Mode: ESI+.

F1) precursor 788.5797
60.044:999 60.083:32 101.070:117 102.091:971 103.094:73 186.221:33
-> Fragments with one fitting formula: 101.070 C4H9N2O+, 60.044 C2H6NO+. Observed at 9.1 min.

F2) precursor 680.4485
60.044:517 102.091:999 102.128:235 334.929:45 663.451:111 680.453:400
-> Fragments with one fitting formula: 102.128 C6H16N+, 60.044 C2H6NO+. Observed at 9.1 min.

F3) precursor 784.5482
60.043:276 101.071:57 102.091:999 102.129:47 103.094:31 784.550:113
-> Fragments with one fitting formula: 101.071 C4H9N2O+, 60.043 C2H6NO+. Observed at 9.1 min.

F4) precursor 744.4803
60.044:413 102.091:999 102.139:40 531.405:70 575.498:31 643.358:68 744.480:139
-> Tentative formulas, best first: C39H71NO10P+ (score 0.42, explains 80%). Fragments with one fitting formula: 60.044 C2H6NO+. Observed at 9.1 min.

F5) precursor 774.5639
60.044:999[C2H6NO+] 73.027:193 88.076:354[C4H10NO+] 343.087:60
-> Probably PS 36:0, C42H82NO10P, as [M+H-H2O]+. This scan alone may not settle the call. (p = 0.75). Observed at 9.1 min.

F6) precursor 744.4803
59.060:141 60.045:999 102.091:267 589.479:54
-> Fragments with one fitting formula: 60.045 C2H6NO+, 59.060 C2H7N2+. Observed at 9.2 min.

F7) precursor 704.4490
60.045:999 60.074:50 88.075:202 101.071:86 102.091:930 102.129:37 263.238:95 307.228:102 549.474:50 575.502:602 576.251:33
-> Fragments with one fitting formula: 101.071 C4H9N2O+, 88.075 C4H10NO+, 60.045 C2H6NO+. Observed at 9.2 min.

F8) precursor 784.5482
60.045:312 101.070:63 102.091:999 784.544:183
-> Fragments with one fitting formula: 101.070 C4H9N2O+, 60.045 C2H6NO+. Observed at 9.2 min.

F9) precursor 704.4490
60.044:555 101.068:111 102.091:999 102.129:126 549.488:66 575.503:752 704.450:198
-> Fragments with one fitting formula: 102.129 C6H16N+, 60.044 C2H6NO+. Observed at 9.2 min.

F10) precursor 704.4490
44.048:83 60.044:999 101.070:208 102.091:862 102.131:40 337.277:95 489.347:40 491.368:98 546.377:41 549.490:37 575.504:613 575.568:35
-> Fragments with one fitting formula: 101.070 C4H9N2O+, 60.044 C2H6NO+, 44.048 C2H6N+. Observed at 9.2 min.

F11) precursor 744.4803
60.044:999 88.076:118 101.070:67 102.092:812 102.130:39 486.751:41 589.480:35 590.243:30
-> Fragments with one fitting formula: 102.092 C5H12NO+, 101.070 C4H9N2O+, 88.076 C4H10NO+, 60.044 C2H6NO+. Observed at 9.2 min.

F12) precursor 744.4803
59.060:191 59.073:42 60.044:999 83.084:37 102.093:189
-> Fragments with one fitting formula: 60.044 C2H6NO+, 59.060 C2H7N2+. Observed at 9.2 min.

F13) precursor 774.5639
60.044:138[C2H6NO+] 88.076:999[C4H10NO+] 102.091:708[C5H12NO+] 102.120:34 241.193:102[C18H25+] 241.209:37 462.710:40 469.545:60 774.563:818[C42H81NO9P+ (precursor)]
-> Probably PS 36:0, C42H82NO10P, as [M+H-H2O]+. This scan alone may not settle the call. (p = 0.72). Observed at 9.2 min.

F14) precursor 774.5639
43.017:70[C2H3O+] 60.043:999[C2H6NO+] 60.081:43[C3H10N+] 88.076:358[C4H10NO+] 88.112:116[C5H14N+] 102.092:149[C5H12NO+] 133.088:35
-> Tentatively the lipid PS 36:0 (C42H82NO10P, [M+H-H2O]+). (p = 0.52). Observed at 9.2 min.

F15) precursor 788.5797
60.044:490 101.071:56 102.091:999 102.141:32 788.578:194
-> Fragments with one fitting formula: 101.071 C4H9N2O+, 60.044 C2H6NO+. Observed at 9.2 min.

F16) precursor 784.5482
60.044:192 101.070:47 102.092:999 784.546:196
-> Fragments with one fitting formula: 102.092 C5H12NO+, 60.044 C2H6NO+. Observed at 9.3 min.

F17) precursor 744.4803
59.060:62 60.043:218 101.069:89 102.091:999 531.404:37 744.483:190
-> Fragments with one fitting formula: 60.043 C2H6NO+, 59.060 C2H7N2+. Observed at 9.3 min.

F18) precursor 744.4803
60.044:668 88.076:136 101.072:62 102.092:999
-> Fragments with one fitting formula: 102.092 C5H12NO+, 101.072 C4H9N2O+, 88.076 C4H10NO+, 60.044 C2H6NO+. Observed at 9.3 min.

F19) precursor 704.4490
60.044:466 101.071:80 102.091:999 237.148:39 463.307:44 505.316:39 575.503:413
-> Fragments with one fitting formula: 101.071 C4H9N2O+, 60.044 C2H6NO+. Observed at 9.3 min.

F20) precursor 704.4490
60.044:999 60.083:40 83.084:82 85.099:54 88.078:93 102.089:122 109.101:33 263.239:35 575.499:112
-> Fragments with one fitting formula: 83.084 C6H11+, 60.044 C2H6NO+. Observed at 9.3 min.

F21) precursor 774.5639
60.043:446[C2H6NO+] 88.075:781[C4H10NO+] 102.091:999[C5H12NO+] 102.129:47 102.987:31 479.239:39 662.426:74 774.562:332[C42H81NO9P+ (precursor)]
-> Probably PS 36:0, C42H82NO10P, as [M+H-H2O]+. This scan alone may not settle the call. (p = 0.72). Observed at 9.3 min.

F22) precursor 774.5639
60.044:999[C2H6NO+] 60.081:30 88.076:511[C4H10NO+] 89.058:89 102.091:94[C5H12NO+] 309.207:60[C18H29O4+] 663.939:58
-> Probably PS 36:0, C42H82NO10P, as [M+H-H2O]+. This scan alone may not settle the call. (p = 0.72). Observed at 9.3 min.

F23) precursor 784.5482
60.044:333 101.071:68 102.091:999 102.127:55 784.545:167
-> Fragments with one fitting formula: 102.127 C6H16N+, 101.071 C4H9N2O+, 60.044 C2H6NO+. Observed at 9.3 min.

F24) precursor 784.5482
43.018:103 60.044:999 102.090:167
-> Fragments with one fitting formula: 60.044 C2H6NO+, 43.018 C2H3O+. Observed at 9.3 min.

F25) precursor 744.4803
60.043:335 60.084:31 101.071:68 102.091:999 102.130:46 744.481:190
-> Fragments with one fitting formula: 101.071 C4H9N2O+, 60.043 C2H6NO+. Observed at 9.3 min.

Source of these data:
Organism or sample type: Thapsia garganica
Preparation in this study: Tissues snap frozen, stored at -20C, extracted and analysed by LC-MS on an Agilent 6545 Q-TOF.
Study: Thapsia Chemical Defense
